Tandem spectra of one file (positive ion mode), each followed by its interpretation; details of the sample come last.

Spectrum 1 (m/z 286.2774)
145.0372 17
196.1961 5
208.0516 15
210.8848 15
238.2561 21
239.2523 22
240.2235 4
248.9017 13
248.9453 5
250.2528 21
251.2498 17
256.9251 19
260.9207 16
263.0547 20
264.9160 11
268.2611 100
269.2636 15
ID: The ion is C17H36NO2+. This scan alone may not settle the call. Some main peaks are unassigned, so the spectrum may be mixed. Elutes at 312 s.

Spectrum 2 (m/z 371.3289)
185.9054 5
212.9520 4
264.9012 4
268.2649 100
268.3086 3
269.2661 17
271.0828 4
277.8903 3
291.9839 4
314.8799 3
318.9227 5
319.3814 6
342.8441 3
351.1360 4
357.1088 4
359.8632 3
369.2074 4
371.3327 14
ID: Tentative composition C21H43N2O3+. This scan alone may not settle the call. Confidence 0.77. Elutes at 317 s.

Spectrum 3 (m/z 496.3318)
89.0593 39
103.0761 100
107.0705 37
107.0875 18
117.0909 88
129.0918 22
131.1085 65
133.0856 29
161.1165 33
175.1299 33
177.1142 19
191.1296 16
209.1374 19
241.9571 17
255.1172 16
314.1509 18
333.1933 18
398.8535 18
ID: By mass alone: 131.1085 C7H15O2+, 107.0875 C8H11+, 89.0593 C4H9O2+. Commonly read as 89.0593 (polyethylene glycol unit), though other structures fit. No confident formula. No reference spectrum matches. Elutes at 321 s.

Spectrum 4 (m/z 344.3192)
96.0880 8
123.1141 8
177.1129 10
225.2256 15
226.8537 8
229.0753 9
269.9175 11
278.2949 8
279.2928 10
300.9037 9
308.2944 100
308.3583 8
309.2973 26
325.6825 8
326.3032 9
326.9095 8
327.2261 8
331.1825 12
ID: Tentative composition C20H42NO3+. Confidence 0.73. Elutes at 323 s.

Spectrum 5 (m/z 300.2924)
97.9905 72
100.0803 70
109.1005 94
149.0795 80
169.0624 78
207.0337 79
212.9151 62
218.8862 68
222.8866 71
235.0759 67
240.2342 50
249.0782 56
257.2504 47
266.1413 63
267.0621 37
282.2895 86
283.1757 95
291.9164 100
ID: Tentative composition C18H38NO2+. This scan alone may not settle the call. Some main peaks are unassigned, so the spectrum may be mixed. Elutes at 330 s.

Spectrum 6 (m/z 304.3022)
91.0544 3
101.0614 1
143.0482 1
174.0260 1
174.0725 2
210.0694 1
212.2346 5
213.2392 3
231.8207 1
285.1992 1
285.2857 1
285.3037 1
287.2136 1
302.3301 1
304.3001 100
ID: Tentative composition C21H38N+. Elutes at 340 s.

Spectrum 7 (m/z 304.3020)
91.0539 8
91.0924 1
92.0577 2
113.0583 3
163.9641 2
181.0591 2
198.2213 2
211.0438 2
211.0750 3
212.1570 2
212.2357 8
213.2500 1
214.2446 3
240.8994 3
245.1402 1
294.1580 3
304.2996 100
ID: Peaks explained: 212.2357 C14H30N+, 91.0539 C7H7+. Tentatively Benzododecinium, CCCCCCCCCCCC[N+](C)(C)Cc1ccccc1 or a related isomer (C21H38N, [M]+). Elutes at 342 s.

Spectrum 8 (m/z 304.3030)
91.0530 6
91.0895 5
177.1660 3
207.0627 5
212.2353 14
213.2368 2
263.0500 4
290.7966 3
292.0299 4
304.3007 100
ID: Tentative composition C21H38N+. Likely class: Benzene and substituted derivatives. Confidence 0.82. Elutes at 344 s.

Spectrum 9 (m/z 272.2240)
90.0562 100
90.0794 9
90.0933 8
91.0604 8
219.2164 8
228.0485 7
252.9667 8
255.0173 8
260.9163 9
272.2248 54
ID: Tentative composition C15H30NO3+. Likely class: Carboxylic acids and derivatives. Confidence 0.65. Elutes at 345 s.

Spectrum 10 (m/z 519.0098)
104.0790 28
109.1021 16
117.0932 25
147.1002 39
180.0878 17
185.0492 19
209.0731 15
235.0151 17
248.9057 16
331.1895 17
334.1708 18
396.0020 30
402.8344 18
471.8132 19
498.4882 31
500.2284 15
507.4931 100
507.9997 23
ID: By mass alone: 109.1021 C8H13+. No confident formula. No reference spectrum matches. Elutes at 346 s.

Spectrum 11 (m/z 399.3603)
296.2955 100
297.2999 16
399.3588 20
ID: Likely pendecamaine, CCCCCCCCCCCCCCCC(=O)NCCC[N+](C)(C)CC(=O)[O-] or a close isomer (C23H46N2O3, [M+H]+). Likely class: Carboxylic acids and derivatives. Confidence 0.80. Elutes at 348 s.
Ranked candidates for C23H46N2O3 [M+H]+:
- pendecamaine, CCCCCCCCCCCCCCCC(=O)NCCC[N+](C)(C)CC(=O)[O-]: 80%
- none of these: 20%

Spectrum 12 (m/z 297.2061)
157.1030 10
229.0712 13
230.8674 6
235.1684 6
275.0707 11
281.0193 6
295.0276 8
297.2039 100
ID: The ion is C15H30NaO4+. This ion alone may not settle the call. Elutes at 350 s.

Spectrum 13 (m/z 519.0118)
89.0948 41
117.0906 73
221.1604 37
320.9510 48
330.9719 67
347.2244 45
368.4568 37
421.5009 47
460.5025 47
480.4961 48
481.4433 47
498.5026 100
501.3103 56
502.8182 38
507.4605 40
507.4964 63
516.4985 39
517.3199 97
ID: By mass alone: 89.0948 C5H13O+. No confident formula. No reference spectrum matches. Elutes at 351 s.

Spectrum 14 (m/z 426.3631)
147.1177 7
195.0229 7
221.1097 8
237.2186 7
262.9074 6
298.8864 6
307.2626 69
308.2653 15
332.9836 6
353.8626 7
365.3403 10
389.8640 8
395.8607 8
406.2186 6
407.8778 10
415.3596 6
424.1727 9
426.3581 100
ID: Formula candidates: C25H48NO4+ (score 0.09, explains 32%). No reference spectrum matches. Elutes at 352 s.

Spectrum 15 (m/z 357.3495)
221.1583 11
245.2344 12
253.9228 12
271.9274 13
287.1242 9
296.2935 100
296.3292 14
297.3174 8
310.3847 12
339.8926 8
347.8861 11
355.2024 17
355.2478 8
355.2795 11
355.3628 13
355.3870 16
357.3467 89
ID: Tentatively 3-(hexadecanoylamino)-N,N-dimethylpropan-1-amine oxide, CCCCCCCCCCCCCCCC(=O)NCCC[N+](C)(C)[O-] or a related isomer (C21H44N2O2, [M+H]+). This scan alone may not settle the call. Confidence 0.57. Elutes at 354 s.
Ranked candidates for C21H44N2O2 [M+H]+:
- 3-(hexadecanoylamino)-N,N-dimethylpropan-1-amine oxide, CCCCCCCCCCCCCCCC(=O)NCCC[N+](C)(C)[O-]: 57%
- none of these: 43%

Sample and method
Species: Homo sapiens
MS platform: maXis
Extract: ethanol-water 1:1
Clinical group: healthy
Method: C18 reverse phase, ESI positive, maXis
Material: facial skin swab
Title: Shiseido skin samples
